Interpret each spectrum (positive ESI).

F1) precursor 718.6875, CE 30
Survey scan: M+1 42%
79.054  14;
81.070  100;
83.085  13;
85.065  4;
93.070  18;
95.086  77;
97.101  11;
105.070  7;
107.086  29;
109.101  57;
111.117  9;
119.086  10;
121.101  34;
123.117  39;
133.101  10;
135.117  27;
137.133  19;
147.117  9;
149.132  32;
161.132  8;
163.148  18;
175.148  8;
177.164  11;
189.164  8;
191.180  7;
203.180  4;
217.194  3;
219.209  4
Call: Candidate ion formulas, none certain: C50H88NO+ (94% of fragment height). If right, neutral C50H84O, [M+NH4]+. If C50H88NO+: fragments: 203.180 C15H23+, 191.180 C14H23+, 189.164 C14H21+, 177.164 C13H21+, 175.148 C13H19+, 163.148 C12H19+, 161.132 C12H17+, 149.132 C11H17+, 147.117 C11H15+, 137.133 C10H17+, 135.117 C10H15+, 133.101 C10H13+, 123.117 C9H15+, 121.101 C9H13+, 119.086 C9H11+, 111.117 C8H15+, 109.101 C8H13+, 107.086 C8H11+, 105.070 C8H9+, 97.101 C7H13+, 95.086 C7H11+, 93.070 C7H9+, 85.065 C5H9O+, 83.085 C6H11+, 81.070 C6H9+, 79.054 C6H7+. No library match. tR 8.6 min.

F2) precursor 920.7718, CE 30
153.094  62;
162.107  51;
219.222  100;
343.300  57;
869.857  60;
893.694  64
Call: Tentative composition C59H102NO6+. Much of the strong signal is not assigned to this ion. tR 8.9 min.

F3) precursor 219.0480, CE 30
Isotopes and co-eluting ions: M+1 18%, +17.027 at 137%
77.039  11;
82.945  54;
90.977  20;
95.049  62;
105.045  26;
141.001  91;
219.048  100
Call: [M+H]+ of C12H10O2S, probably Diphenylsulfone, O=S(=O)(c1ccccc1)c1ccccc1. Likely class: Benzene and substituted derivatives. This scan alone may not settle the call. (p = 0.85). tR 9.5 min.
Annotated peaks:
m/z 77.039 C6H5+ phenyl
m/z 95.049 C6H7O+ (loss of C6H4OS)
m/z 141.001 C6H5O2S+ (*S(=O)(=O)c1ccccc1)
m/z 219.048 C12H11O2S+ precursor
Ranked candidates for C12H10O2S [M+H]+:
Diphenylsulfone, O=S(=O)(c1ccccc1)c1ccccc1, p=85%
other, p=15%

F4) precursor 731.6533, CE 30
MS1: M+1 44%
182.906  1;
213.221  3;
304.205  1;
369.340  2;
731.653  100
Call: Tentative composition C45H88NaO5+. tR 9.7 min.
Annotated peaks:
m/z 213.221 C14H29O+
m/z 731.653 C45H88NaO5+ precursor

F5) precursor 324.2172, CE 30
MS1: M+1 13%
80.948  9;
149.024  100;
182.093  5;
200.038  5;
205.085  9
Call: C18H30NO4+; most likely C18H26O4 as [M+NH4]+. No structure assigned. Likely class: Benzene and substituted derivatives. (p = 0.98). tR 10.9 min.
Annotated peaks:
m/z 149.024 C8H5O3+ (loss of C10H25NO)
Ranked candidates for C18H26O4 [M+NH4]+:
1-O-butyl 2-O-hexyl benzene-1,2-dicarboxylate, CCCCCCOC(=O)c1ccccc1C(=O)OCCCC, p=12%
other, p=88%

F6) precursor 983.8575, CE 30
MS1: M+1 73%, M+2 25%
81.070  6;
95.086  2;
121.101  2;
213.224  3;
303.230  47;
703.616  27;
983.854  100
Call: By mass alone: 95.086 C7H11+, 81.070 C6H9+. No confident formula. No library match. tR 11.8 min.

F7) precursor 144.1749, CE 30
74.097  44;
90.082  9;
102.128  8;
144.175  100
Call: C9H22N+; most likely C9H21N as [M+H]+. No structure assigned. Likely class: Organonitrogen compounds. (p = 0.90). tR 11.9 min.
Annotated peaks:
m/z 74.097 C4H12N+ (loss of C5H10)
m/z 102.128 C6H16N+ (loss of C3H6)
m/z 144.175 C9H22N+ precursor
Ranked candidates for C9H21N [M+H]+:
Tripropylamine, CCCN(CCC)CCC, p=26%
other, p=74%

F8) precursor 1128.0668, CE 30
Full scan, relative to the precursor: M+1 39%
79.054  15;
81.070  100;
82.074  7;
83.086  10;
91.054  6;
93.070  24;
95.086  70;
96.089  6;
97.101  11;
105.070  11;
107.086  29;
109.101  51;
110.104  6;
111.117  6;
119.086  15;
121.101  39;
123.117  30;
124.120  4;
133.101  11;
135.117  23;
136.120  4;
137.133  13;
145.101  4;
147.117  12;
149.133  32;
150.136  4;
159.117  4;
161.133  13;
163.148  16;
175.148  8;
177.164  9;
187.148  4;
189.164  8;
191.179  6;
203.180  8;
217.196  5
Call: By mass alone: 163.148 C12H19+, 161.133 C12H17+, 149.133 C11H17+, 147.117 C11H15+, 137.133 C10H17+, 135.117 C10H15+, 133.101 C10H13+, 123.117 C9H15+, 121.101 C9H13+, 119.086 C9H11+, 111.117 C8H15+, 109.101 C8H13+, 107.086 C8H11+, 105.070 C8H9+, 97.101 C7H13+, 95.086 C7H11+, 93.070 C7H9+, 91.054 C7H7+, 83.086 C6H11+, 81.070 C6H9+, 79.054 C6H7+. No confident formula. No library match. tR 11.9 min.

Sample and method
Sample origin: Arabidopsis thaliana
Mass spectrometer: Thermo Q Exactive HF hybrid Orbitrap
Sample: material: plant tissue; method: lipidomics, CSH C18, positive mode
Title: Arabidopsis Nit1 knockout metabolomics
